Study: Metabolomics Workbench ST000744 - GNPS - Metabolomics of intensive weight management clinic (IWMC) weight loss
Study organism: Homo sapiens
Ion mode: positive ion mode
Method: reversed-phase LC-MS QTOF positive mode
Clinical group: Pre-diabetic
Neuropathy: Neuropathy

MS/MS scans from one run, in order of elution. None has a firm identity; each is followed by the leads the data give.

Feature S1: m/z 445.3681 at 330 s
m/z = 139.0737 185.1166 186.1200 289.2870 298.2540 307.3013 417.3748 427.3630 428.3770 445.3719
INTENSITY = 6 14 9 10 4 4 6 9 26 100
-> Unknown.

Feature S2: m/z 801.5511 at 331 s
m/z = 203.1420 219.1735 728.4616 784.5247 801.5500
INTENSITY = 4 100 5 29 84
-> Tentatively Irganox 3114, CC(C)(C)c1cc(Cn2c(=O)n(Cc3cc(C(C)(C)C)c(O)c(C(C)(C)C)c3)c(=O)n(Cc3cc(C(C)(C)C)c(O)c(C(C)(C)C)c3)c2=O)cc(C(C)(C)C)c1O (C48H69N3O6, [M+NH4]+). Likely class: Benzene and substituted derivatives.
Annotated peaks: 801.5500 = precursor | 784.5247 = C48H70N3O6+ (loss of NH3) | 728.4616 = C44H62N3O6+ (loss of C4H11N) | 219.1735 = C15H23O+
Possible structures for C48H69N3O6 [M+NH4]+ (probability): Irganox 3114, CC(C)(C)c1cc(Cn2c(=O)n(Cc3cc(C(C)(C)C)c(O)c(C(C)(C)C)c3)c(=O)n(Cc3cc(C(C)(C)C)c(O)c(C(C)(C)C)c3)c2=O)cc(C(C)(C)C)c1O, p=66% | other, p=34%

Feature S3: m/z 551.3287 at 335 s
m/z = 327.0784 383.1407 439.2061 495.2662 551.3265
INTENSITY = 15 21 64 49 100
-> Composition C34H48O4P+; not identified further. Likely class: Organic phosphoric acids and derivatives.
Annotated peaks: 551.3265 = precursor | 495.2662 = C30H40O4P+ (loss of C4H8) | 383.1407 = C22H24O4P+ | 327.0784 = C18H16O4P+

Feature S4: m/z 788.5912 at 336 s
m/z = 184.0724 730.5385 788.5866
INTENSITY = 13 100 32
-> Best ion formula, uncertain: C42H83N3O8P+.
Annotated peaks: 788.5866 = precursor | 730.5385 = C40H77NO8P+ (loss of C2H6N2) | 184.0724 = C5H15NO4P+
Possible structures for C42H82N3O8P [M+H]+ (probability): CCCCCCCCCCCCCCCC(=O)OCC(COP(=O)([O-])OCC[N+](C)(C)C)OC(=O)CCCCCCCCCCCCC1(CCCC)N=N1, p=14% | CCCCCCCCCCCCCCCCCC(=O)OCC(COP(=O)([O-])OCC[N+](C)(C)C)OC(=O)CCCCCCCCCCC1(CCCC)N=N1, p=5% | CCCCCCCCCCCCCCCCCC(=O)OCC(COP(=O)([O-])OCC[N+](C)(C)C)OC(=O)CCCCC1(CCCCCCCCCC)N=N1, p=3% | other, p=78%

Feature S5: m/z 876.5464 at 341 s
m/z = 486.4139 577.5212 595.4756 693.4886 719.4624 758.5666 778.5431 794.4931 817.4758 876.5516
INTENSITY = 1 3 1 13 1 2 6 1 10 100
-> Ion C50H80NNaO8P+, likely [M+Na]+ of C50H80NO8P; structure open. Likely class: Glycerophospholipids. A better scan would help confirm this.
Annotated peaks: 876.5516 = precursor | 817.4758 = C47H71NaO8P+ (loss of C3H9N) | 758.5666 = C47H77NNaO5+ | 693.4886 = C47H65O4+ | 486.4139 = C28H56NO5+

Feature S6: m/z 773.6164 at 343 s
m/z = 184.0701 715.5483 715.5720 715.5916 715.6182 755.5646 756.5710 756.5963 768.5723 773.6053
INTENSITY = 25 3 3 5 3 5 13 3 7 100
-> Best ion formula, uncertain: C43H86N2O7P+.

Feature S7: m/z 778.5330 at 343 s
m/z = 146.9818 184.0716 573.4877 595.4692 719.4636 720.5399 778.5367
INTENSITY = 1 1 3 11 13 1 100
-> Best ion formula, uncertain: C42H78NNaO8P+.
Annotated peaks: 778.5367 = precursor | 719.4636 = C39H69NaO8P+ (loss of C3H9N) | 573.4877 = C37H65O4+ | 146.9818 = C2H5NaO4P+

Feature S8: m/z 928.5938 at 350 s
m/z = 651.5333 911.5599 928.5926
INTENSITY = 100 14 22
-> A weak lead: PI 40:6, C49H83O13P, [M+NH4]+.
Annotated peaks: 928.5926 = precursor | 911.5599 = C49H84O13P+ (loss of NH3)

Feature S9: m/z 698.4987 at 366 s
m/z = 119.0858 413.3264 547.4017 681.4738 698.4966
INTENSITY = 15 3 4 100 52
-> Best ion formula, uncertain: C42H68NO7+.
Annotated peaks: 698.4966 = precursor | 681.4738 = C42H65O7+ (loss of NH3) | 119.0858 = C9H11+
Possible structures for C42H64O7 [M+NH4]+ (probability): CCCCCCCCCCCCCCCCCC(=O)OCC(O)C1OC(c2ccc(C)c(C)c2)OC2COC(c3ccc(C)c(C)c3)OC21, p=14% | other, p=86%

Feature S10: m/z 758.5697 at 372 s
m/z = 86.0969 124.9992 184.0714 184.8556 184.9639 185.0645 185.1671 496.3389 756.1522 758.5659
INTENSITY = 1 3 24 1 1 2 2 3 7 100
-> Composition C42H81NO8P+; not identified further.

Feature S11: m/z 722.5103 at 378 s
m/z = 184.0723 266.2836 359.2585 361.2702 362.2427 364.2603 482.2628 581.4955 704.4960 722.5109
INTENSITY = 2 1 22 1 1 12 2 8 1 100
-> Best ion formula, uncertain: C41H73NO7P+. This ion alone may not settle the call.
Annotated peaks: 722.5109 = precursor | 364.2603 = C18H39NO4P+ | 359.2585 = C23H35O3+ | 266.2836 = C18H36N+ | 184.0723 = C5H15NO4P+

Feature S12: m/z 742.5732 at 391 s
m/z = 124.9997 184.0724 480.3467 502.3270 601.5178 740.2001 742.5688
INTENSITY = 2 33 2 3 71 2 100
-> Candidate ion formulas, none certain: C42H81NO7P+ 0.78. If right, neutral C42H80NO7P, [M+H]+. Under C42H81NO7P+: fragments: 601.5178 C39H69O4+, 502.3270 C26H49NO6P+, 184.0724 C5H15NO4P+. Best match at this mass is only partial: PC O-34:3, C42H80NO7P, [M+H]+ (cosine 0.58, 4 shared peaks).

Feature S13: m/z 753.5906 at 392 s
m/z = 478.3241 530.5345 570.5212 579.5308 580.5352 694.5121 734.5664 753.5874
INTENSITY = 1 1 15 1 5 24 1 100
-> Likely the lipid SM 36:1;O2 (C41H83N2O6P, [M+Na]+).
Annotated peaks: 753.5874 = precursor | 694.5121 = C38H74NNaO6P+ (loss of C3H9N) | 478.3241 = C22H50NNaO6P+

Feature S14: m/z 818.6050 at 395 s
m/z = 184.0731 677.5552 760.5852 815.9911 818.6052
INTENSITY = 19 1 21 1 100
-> Best ion formula, uncertain: C48H85NO7P+. This spectrum alone may not be enough to confirm it.

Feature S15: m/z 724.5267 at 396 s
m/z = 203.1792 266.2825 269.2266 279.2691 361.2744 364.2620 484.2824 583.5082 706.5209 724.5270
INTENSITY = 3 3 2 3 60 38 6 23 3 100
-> A weak lead: PE O-36:5, C41H74NO7P, [M+H]+.
Annotated peaks: 724.5270 = precursor | 583.5082 = C39H67O3+ | 484.2824 = C25H43NO6P+ | 361.2744 = C23H37O3+ | 279.2691 = C19H35O+ | 269.2266 = C20H29+ | 266.2825 = C18H36N+ | 203.1792 = C15H23+

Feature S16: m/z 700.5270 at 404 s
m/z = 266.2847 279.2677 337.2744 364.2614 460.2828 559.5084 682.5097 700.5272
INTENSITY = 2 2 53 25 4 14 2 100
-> A weak lead: PE O-34:3, C39H74NO7P, [M+H]+.
Annotated peaks: 700.5272 = precursor | 559.5084 = C37H67O3+ | 460.2828 = C23H43NO6P+ | 337.2744 = C21H37O3+

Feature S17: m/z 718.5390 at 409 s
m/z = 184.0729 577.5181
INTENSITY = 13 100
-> Best ion formula, uncertain: C39H77NO8P+. Likely class: Glycerophospholipids.
Annotated peaks: 577.5181 = C37H69O4+ | 184.0729 = C5H15NO4P+

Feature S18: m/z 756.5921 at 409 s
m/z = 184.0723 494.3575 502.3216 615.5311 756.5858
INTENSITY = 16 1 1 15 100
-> Best ion formula, uncertain: C43H83NO7P+. Likely class: Glycerophospholipids.
Annotated peaks: 756.5858 = precursor | 615.5311 = C40H71O4+ | 494.3575 = C25H53NO6P+ | 184.0723 = C5H15NO4P+

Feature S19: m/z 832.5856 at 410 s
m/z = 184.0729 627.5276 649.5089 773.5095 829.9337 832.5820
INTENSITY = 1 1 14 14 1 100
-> Ion C46H84NNaO8P+, likely [M+Na]+ of C46H84NO8P; structure open. Likely class: Glycerophospholipids.
Annotated peaks: 832.5820 = precursor | 773.5095 = C43H75NaO8P+ (loss of C3H9N)

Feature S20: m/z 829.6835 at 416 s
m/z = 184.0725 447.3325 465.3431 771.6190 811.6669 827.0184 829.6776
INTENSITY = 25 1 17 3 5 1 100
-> Ion C47H94N2O7P+, likely [M+H]+ of C47H93N2O7P; structure open.
Annotated peaks: 829.6776 = precursor | 811.6669 = C47H92N2O6P+ (loss of H2O) | 465.3431 = C23H50N2O5P+ | 184.0725 = C5H15NO4P+

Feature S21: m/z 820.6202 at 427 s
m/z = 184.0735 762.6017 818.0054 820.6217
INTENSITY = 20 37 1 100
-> Best ion formula, uncertain: C48H87NO7P+. A better scan would help confirm this.

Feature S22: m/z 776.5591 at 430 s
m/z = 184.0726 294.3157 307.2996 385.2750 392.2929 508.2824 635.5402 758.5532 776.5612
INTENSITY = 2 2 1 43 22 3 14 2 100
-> A weak lead: PE O-40:7, C45H78NO7P, [M+H]+.
Annotated peaks: 776.5612 = precursor | 635.5402 = C43H71O3+ | 508.2824 = C27H43NO6P+ | 184.0726 = C5H15NO4P+

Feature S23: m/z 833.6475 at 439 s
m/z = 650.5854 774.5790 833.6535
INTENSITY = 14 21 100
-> Likely the lipid SM 42:3;O2 (C47H91N2O6P, [M+Na]+).
Annotated peaks: 833.6535 = precursor | 774.5790 = C44H82NNaO6P+ (loss of C3H9N)

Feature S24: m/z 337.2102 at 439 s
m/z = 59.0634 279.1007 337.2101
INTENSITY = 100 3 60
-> Best ion formula, uncertain: C18H29N2O4+. Some main peaks are unassigned, so the spectrum may be mixed.

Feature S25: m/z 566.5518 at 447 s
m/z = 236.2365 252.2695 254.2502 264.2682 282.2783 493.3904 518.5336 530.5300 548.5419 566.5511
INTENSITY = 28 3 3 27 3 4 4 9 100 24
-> Composition C36H72NO3+; not identified further.

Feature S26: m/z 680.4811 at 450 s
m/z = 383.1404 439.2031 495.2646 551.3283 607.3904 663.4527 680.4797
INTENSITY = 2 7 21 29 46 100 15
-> Likely Tris(2,4-di-tert-butylphenyl)phosphate, CC(C)(C)c1ccc(OP(=O)(Oc2ccc(C(C)(C)C)cc2C(C)(C)C)Oc2ccc(C(C)(C)C)cc2C(C)(C)C)c(C(C)(C)C)c1 (C42H63O4P, [M+NH4]+). Likely class: Organic phosphoric acids and derivatives.
Annotated peaks: 680.4797 = precursor | 663.4527 = C42H64O4P+ (loss of NH3) | 607.3904 = C38H56O4P+ (loss of C4H11N) | 551.3283 = C34H48O4P+ | 495.2646 = C30H40O4P+ | 439.2031 = C26H32O4P+
Possible structures for C42H63O4P [M+NH4]+ (probability): Tris(2,4-di-tert-butylphenyl)phosphate, CC(C)(C)c1ccc(OP(=O)(Oc2ccc(C(C)(C)C)cc2C(C)(C)C)Oc2ccc(C(C)(C)C)cc2C(C)(C)C)c(C(C)(C)C)c1, p=73% | tris(3,5-ditert-butylphenyl) phosphate, CC(C)(C)c1cc(OP(=O)(Oc2cc(C(C)(C)C)cc(C(C)(C)C)c2)Oc2cc(C(C)(C)C)cc(C(C)(C)C)c2)cc(C(C)(C)C)c1, p=4% | other, p=23%

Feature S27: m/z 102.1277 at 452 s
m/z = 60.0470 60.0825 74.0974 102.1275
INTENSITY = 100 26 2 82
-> Best ion formula, uncertain: C6H16N+. Some main peaks are unassigned, so the spectrum may be mixed.

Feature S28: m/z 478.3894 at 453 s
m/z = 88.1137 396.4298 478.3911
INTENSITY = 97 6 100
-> Composition C29H52NO4+; not identified further. A better scan would help confirm this.

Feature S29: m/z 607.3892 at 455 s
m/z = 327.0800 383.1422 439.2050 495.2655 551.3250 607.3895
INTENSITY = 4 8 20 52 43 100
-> Ion C38H56O4P+, likely [M+H]+ of C38H55O4P; structure open. Likely class: Organic phosphoric acids and derivatives.
Annotated peaks: 607.3895 = precursor | 551.3250 = C34H48O4P+ (loss of C4H8) | 495.2655 = C30H40O4P+
Possible structures for C38H55O4P [M+H]+ (probability): CC(C)(C)c1ccc(OP(=O)(Oc2ccc(C(C)(C)C)cc2C(C)(C)C)Oc2ccc(C(C)(C)C)cc2C(C)(C)C)cc1 (in silico), p=16% | (2-tert-butylphenyl) bis(2,4-ditert-butylphenyl) phosphate, CC(C)(C)c1ccc(OP(=O)(Oc2ccccc2C(C)(C)C)Oc2ccc(C(C)(C)C)cc2C(C)(C)C)c(C(C)(C)C)c1, p=4% | other, p=80%

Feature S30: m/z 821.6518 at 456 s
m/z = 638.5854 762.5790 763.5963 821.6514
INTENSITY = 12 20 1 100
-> Likely the lipid SM 41:2;O2 (C46H91N2O6P, [M+Na]+).
Annotated peaks: 821.6514 = precursor | 763.5963 = C44H85NaO6P+ (loss of C2H6N2) | 762.5790 = C43H82NNaO6P+ (loss of C3H9N)
